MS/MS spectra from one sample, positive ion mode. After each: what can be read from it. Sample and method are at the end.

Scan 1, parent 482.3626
over 70% at m/z 104.107 [C5H14NO+].
10 to 30% at m/z 86.096 [C5H12N+]; 184.073 [C5H15NO4P+]; 482.360 [C24H53NO6P+ precursor].
up to 10% at m/z 60.081 [C3H10N+]; 105.110; 125.000 [C2H6O4P+].
Assignment: Likely the lipid LPC O-16:0 (C24H52NO6P, [M+H]+). Estimated probability 0.83. Eluted at 6.4 min.

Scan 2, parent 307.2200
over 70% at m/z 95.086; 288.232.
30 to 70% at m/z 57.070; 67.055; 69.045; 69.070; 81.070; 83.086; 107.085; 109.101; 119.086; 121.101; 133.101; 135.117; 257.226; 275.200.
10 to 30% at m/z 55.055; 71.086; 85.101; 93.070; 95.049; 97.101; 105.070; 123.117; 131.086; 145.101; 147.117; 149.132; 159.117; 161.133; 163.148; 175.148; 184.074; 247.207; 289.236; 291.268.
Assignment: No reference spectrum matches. No confident formula. Small ions: 163.148 C12H19+, 161.133 C12H17+, 159.117 C12H15+, 149.132 C11H17+, 147.117 C11H15+, 145.101 C11H13+, 135.117 C10H15+, 133.101 C10H13+, 131.086 C10H11+, 123.117 C9H15+, 121.101 C9H13+, 119.086 C9H11+, 109.101 C8H13+, 107.085 C8H11+, 105.070 C8H9+, 97.101 C7H13+, 95.086 C7H11+, 95.049 C6H7O+, 93.070 C7H9+, 85.101 C6H13+, 83.086 C6H11+, 81.070 C6H9+, 71.086 C5H11+, 69.070 C5H9+, 69.045 C3H5N2+, 67.055 C5H7+, 57.070 C4H9+, 55.055 C4H7+. Eluted at 6.5 min.

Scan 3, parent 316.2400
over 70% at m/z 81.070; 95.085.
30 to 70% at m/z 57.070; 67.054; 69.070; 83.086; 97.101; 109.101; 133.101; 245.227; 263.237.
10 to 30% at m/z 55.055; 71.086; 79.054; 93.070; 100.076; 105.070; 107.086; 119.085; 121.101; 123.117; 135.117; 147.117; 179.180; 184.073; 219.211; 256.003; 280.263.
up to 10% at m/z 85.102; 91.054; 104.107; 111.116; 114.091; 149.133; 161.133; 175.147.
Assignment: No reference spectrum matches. No confident formula. Precursor loses HCl to 280.263. Small ions: 147.117 C11H15+, 135.117 C10H15+, 133.101 C10H13+, 123.117 C9H15+, 121.101 C9H13+, 119.085 C9H11+, 114.091 C6H12NO+, 111.116 C8H15+, 109.101 C8H13+, 107.086 C8H11+, 105.070 C8H9+, 104.107 C5H14NO+, 100.076 C5H10NO+, 97.101 C7H13+, 95.085 C7H11+, 93.070 C7H9+, 91.054 C7H7+, 85.102 C6H13+, 83.086 C6H11+, 81.070 C6H9+, 79.054 C6H7+, 71.086 C5H11+, 69.070 C5H9+, 67.054 C5H7+, 57.070 C4H9+, 55.055 C4H7+. Eluted at 6.5 min.

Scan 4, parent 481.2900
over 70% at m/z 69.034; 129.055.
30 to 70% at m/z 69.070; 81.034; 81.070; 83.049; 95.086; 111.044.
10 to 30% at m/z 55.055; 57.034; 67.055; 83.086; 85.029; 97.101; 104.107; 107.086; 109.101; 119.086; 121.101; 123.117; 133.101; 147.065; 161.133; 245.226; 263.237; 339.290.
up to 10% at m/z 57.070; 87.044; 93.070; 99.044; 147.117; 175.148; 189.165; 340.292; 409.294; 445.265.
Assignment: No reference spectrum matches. Ranked ion formulas (unconfirmed): C25H41N2O7+ (score 0.86, explains 100%). If right, neutral C25H40N2O7, [M+H]+. Assuming C25H41N2O7+: peaks explained: 409.294 C24H41O5+, 339.290 C21H39O3+, 263.237 C18H31O+, 245.226 C18H29+, 175.148 C13H19+, 161.133 C12H17+, 147.117 C11H15+, 147.065 C6H11O4+, 133.101 C10H13+, 129.055 C6H9O3+, 123.117 C9H15+, 121.101 C9H13+, 119.086 C9H11+, 111.044 C6H7O2+, 109.101 C8H13+, 107.086 C8H11+, 104.107 C5H14NO+, 99.044 C5H7O2+, 97.101 C7H13+, 95.086 C7H11+, 93.070 C7H9+, 87.044 C4H7O2+, 85.029 C4H5O2+, 83.086 C6H11+, 83.049 C5H7O+, 81.070 C6H9+, 81.034 C5H5O+, 69.070 C5H9+, 69.034 C4H5O+, 67.055 C5H7+, 57.070 C4H9+, 57.034 C3H5O+, 55.055 C4H7+. Eluted at 6.5 min.

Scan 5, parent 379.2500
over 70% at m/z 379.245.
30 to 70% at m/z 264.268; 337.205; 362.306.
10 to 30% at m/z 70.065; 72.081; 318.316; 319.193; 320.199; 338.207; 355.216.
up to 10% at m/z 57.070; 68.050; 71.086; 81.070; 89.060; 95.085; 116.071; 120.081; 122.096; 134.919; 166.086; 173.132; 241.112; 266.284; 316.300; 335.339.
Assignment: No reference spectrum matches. No confident formula. Small ions: 122.096 C8H12N+, 120.081 C8H10N+, 116.071 C5H10NO2+, 95.085 C7H11+, 89.060 C4H9O2+, 81.070 C6H9+, 72.081 C4H10N+, 71.086 C5H11+, 70.065 C4H8N+, 68.050 C4H6N+, 57.070 C4H9+. Eluted at 6.6 min.

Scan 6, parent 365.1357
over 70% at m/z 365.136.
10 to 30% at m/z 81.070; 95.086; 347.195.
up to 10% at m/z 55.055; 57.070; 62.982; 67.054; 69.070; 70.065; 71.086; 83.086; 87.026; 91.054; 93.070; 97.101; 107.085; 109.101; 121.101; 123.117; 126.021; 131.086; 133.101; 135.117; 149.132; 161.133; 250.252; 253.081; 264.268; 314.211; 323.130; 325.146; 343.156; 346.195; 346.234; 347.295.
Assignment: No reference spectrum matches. No confident formula. Small ions: 161.133 C12H17+, 149.132 C11H17+, 135.117 C10H15+, 133.101 C10H13+, 131.086 C10H11+, 123.117 C9H15+, 121.101 C9H13+, 109.101 C8H13+, 107.085 C8H11+, 97.101 C7H13+, 95.086 C7H11+, 93.070 C7H9+, 91.054 C7H7+, 83.086 C6H11+, 81.070 C6H9+, 71.086 C5H11+, 70.065 C4H8N+, 69.070 C5H9+, 67.054 C5H7+, 57.070 C4H9+, 55.055 C4H7+. Eluted at 6.6 min.

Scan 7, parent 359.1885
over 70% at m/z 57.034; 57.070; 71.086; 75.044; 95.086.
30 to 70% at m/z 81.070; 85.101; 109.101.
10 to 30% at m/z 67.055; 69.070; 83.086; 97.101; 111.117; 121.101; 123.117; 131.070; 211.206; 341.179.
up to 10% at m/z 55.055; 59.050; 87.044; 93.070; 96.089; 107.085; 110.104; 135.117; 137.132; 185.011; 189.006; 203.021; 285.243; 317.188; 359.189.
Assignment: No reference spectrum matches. Ranked ion formulas (unconfirmed): C18H31O5S+ (score 0.50, explains 100%). Assuming C18H31O5S+: fragment formulas: 341.179 C18H29O4S+, 211.206 C14H27O+, 137.132 C10H17+, 131.070 C6H11O3+, 123.117 C9H15+, 121.101 C9H13+, 111.117 C8H15+, 109.101 C8H13+, 97.101 C7H13+, 95.086 C7H11+, 93.070 C7H9+, 85.101 C6H13+, 83.086 C6H11+, 81.070 C6H9+, 75.044 C3H7O2+, 71.086 C5H11+, 69.070 C5H9+, 67.055 C5H7+, 57.070 C4H9+, 57.034 C3H5O+, 55.055 C4H7+. Precursor loses H2O to 341.179. Eluted at 6.6 min.

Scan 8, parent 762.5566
over 70% at m/z 89.060 [C4H9O2+].
30 to 70% at m/z 133.086 [C6H13O3+].
10 to 30% at m/z 57.070 [C4H9+]; 71.086 [C5H11+]; 85.101 [C6H13+]; 87.044 [C4H7O2+]; 177.112 [C8H17O4+].
up to 10% at m/z 73.065 [C4H9O+]; 99.117; 117.091 [C6H13O2+].
Assignment: C37H80NO14+; most likely C37H76O14 as [M+NH4]+. No structure assigned. Estimated probability 0.88. Eluted at 6.7 min.
Structure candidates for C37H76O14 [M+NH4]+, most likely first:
- CCCCCCCCCCCOCCOCCOCCOCCOCCOCCOCCOCCOCCOCCOCCOCCOCCO: 0.46
- none of these: 0.54

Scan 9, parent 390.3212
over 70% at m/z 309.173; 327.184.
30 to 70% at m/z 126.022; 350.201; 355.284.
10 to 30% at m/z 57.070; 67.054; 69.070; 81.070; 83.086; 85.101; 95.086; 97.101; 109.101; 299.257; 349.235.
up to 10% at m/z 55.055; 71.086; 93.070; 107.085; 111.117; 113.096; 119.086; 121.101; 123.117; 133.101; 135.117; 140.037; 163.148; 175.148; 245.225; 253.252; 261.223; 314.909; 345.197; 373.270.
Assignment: C21H44NO5+; most likely C21H40O5 as [M+NH4]+. No structure assigned. Eluted at 6.7 min.

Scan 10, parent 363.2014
over 70% at m/z 345.191.
30 to 70% at m/z 69.070; 81.070; 83.086; 87.026; 95.086; 109.101.
10 to 30% at m/z 55.055; 57.070; 67.055; 71.086; 93.070; 97.101; 101.042; 107.085; 121.101; 123.117; 135.117; 149.132; 327.181; 346.196.
up to 10% at m/z 79.054; 91.054; 104.983; 105.070; 111.117; 113.042; 115.058; 133.101; 137.133; 147.117; 161.132; 263.236; 265.252; 293.193; 311.203.
Assignment: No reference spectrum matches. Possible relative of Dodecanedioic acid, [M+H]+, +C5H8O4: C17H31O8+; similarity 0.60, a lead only. Ranked ion formulas (unconfirmed): C17H31O8+ (score 0.88, explains 87%). If right, neutral C17H30O8, [M+H]+. Assuming C17H31O8+: fragment formulas: 345.191 C17H29O7+, 327.181 C17H27O6+, 161.132 C12H17+, 149.132 C11H17+, 147.117 C11H15+, 137.133 C10H17+, 135.117 C10H15+, 133.101 C10H13+, 123.117 C9H15+, 121.101 C9H13+, 111.117 C8H15+, 109.101 C8H13+, 107.085 C8H11+, 105.070 C8H9+, 97.101 C7H13+, 95.086 C7H11+, 93.070 C7H9+, 91.054 C7H7+, 83.086 C6H11+, 81.070 C6H9+, 79.054 C6H7+, 71.086 C5H11+, 69.070 C5H9+, 67.055 C5H7+, 57.070 C4H9+, 55.055 C4H7+. Precursor loses H2O to 345.191, 2 H2O to 327.181. Eluted at 6.7 min.

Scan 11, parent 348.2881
over 70% at m/z 348.288 [C22H38NO2+ precursor].
10 to 30% at m/z 179.143 [C12H19O+ (C10H19NO lost)]; 307.208; 331.263 [C22H35O2+ (NH3 lost)].
up to 10% at m/z 55.055 [C4H7+]; 57.070 [C4H9+]; 67.055 [C5H7+]; 69.070 [C5H9+]; 71.086 [C5H11+]; 79.054 [C6H7+]; 81.070 [C6H9+]; 83.086 [C6H11+]; 91.054 [C7H7+]; 93.070 [C7H9+]; 95.049 [C6H7O+]; 95.085 [C7H11+]; 102.091; 105.070 [C8H9+]; 107.048 [C7H7O+]; 107.086 [C8H11+]; 109.101 [C8H13+]; 119.085 [C9H11+]; 121.101 [C9H13+]; 123.117 [C9H15+]; 131.085 [C10H11+]; 133.101 [C10H13+]; 135.117 [C10H15+]; 145.101 [C11H13+]; 147.117 [C11H15+]; 149.133 [C11H17+ (C11H21NO2 lost)]; 161.133 [C12H17+ (C10H21NO2 lost)]; 165.127 [C11H17O+ (C11H21NO lost)]; 205.159 [C14H21O+ (C8H17NO lost)]; 212.164 [C12H22NO2+ (C10H16 lost)]; 247.170 [C16H23O2+ (C6H15N lost)]; 332.268.
Assignment: Best ion formula, uncertain: C22H38NO2+. Estimated probability 0.88. Eluted at 6.7 min.

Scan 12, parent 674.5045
over 70% at m/z 89.060 [C4H9O2+].
30 to 70% at m/z 133.086 [C6H13O3+].
10 to 30% at m/z 57.070 [C4H9+]; 71.086 [C5H11+]; 85.101 [C6H13+]; 87.044 [C4H7O2+]; 177.112 [C8H17O4+].
up to 10% at m/z 73.065 [C4H9O+]; 97.101; 99.117; 117.091 [C6H13O2+]; 243.232 [C15H31O2+].
Assignment: Tentatively CCCCCCCCCCCOCCOCCOCCOCCOCCOCCOCCOCCOCCOCCOCCO or a related isomer (C33H68O12, [M+NH4]+). Class: Organooxygen compounds. Estimated probability 0.66. Eluted at 6.7 min.
Structure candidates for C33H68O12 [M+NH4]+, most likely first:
- CCCCCCCCCCCOCCOCCOCCOCCOCCOCCOCCOCCOCCOCCOCCO: 0.66
- none of these: 0.34

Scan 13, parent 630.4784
over 70% at m/z 89.060 [C4H9O2+].
30 to 70% at m/z 133.086 [C6H13O3+].
10 to 30% at m/z 57.070 [C4H9+]; 71.086 [C5H11+]; 85.101 [C6H13+]; 177.112 [C8H17O4+].
up to 10% at m/z 73.065 [C4H9O+]; 87.044 [C4H7O2+]; 97.101; 99.117; 117.091 [C6H13O2+]; 243.231 [C15H31O2+].
Assignment: Tentatively CCCCCCCCCCCOCCOCCOCCOCCOCCOCCOCCOCCOCCOCCO or a related isomer (C31H64O11, [M+NH4]+). Estimated probability 0.61. Eluted at 6.7 min.
Structure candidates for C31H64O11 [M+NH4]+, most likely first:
- CCCCCCCCCCCOCCOCCOCCOCCOCCOCCOCCOCCOCCOCCO: 0.61
- none of these: 0.39

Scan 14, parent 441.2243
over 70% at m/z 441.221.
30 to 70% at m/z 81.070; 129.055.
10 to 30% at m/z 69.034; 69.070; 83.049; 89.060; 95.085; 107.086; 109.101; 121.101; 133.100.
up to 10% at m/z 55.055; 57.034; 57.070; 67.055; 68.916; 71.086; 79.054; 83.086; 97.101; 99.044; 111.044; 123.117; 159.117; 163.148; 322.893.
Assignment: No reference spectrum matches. Ranked ion formulas (unconfirmed): C19H38O9P+ (score 0.69, explains 92%); C24H34NaO6+ (score 0.20, explains 92%). If right, neutral C19H37O9P, [M+H]+. Assuming C19H38O9P+: fragments: 163.148 C12H19+, 159.117 C12H15+, 133.100 C10H13+, 129.055 C6H9O3+, 123.117 C9H15+, 121.101 C9H13+, 111.044 C6H7O2+, 109.101 C8H13+, 107.086 C8H11+, 99.044 C5H7O2+, 97.101 C7H13+, 95.085 C7H11+, 89.060 C4H9O2+, 83.086 C6H11+, 83.049 C5H7O+, 81.070 C6H9+, 79.054 C6H7+, 71.086 C5H11+, 69.070 C5H9+, 69.034 C4H5O+, 67.055 C5H7+, 57.070 C4H9+, 57.034 C3H5O+, 55.055 C4H7+. Eluted at 6.7 min.

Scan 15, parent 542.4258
over 70% at m/z 89.060 [C4H9O2+].
30 to 70% at m/z 133.086 [C6H13O3+].
10 to 30% at m/z 57.070 [C4H9+]; 71.086 [C5H11+]; 85.101 [C6H13+]; 177.112 [C8H17O4+].
up to 10% at m/z 73.065 [C4H9O+]; 87.044 [C4H7O2+]; 97.101; 99.117; 117.091 [C6H13O2+]; 130.086; 243.232 [C15H31O2+]; 287.258; 371.227; 525.399.
Assignment: Tentatively CCCCCCCCCCCOCCOCCOCCOCCOCCOCCOCCOCCO or a related isomer (C27H56O9, [M+NH4]+). Class: Organooxygen compounds. Estimated probability 0.61. Eluted at 6.7 min.
Structure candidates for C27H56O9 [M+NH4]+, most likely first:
- CCCCCCCCCCCOCCOCCOCCOCCOCCOCCOCCOCCO: 0.61
- none of these: 0.39

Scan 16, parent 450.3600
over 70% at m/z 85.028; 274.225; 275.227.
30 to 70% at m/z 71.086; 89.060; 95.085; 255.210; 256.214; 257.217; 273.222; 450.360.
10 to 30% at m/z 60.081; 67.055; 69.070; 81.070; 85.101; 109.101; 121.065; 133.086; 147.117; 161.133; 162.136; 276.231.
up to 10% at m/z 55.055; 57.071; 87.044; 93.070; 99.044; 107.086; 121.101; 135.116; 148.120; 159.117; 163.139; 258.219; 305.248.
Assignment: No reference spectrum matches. No confident formula. Small ions: 161.133 C12H17+, 159.117 C12H15+, 147.117 C11H15+, 135.116 C10H15+, 133.086 C6H13O3+, 121.101 C9H13+, 121.065 C8H9O+, 109.101 C8H13+, 107.086 C8H11+, 99.044 C5H7O2+, 95.085 C7H11+, 93.070 C7H9+, 89.060 C4H9O2+, 85.101 C6H13+, 85.028 C4H5O2+, 81.070 C6H9+, 71.086 C5H11+, 69.070 C5H9+, 67.055 C5H7+, 60.081 C3H10N+. Eluted at 6.8 min.

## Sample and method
Organism: Mus musculus
Mass spectrometer: Q Exactive
Strain: C57BL/6N
Extract: methanol-water (4:1)
Method: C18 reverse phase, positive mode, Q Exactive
Material: serum
Treatment: sleep deprivation
Study: ONR Primary - plasma
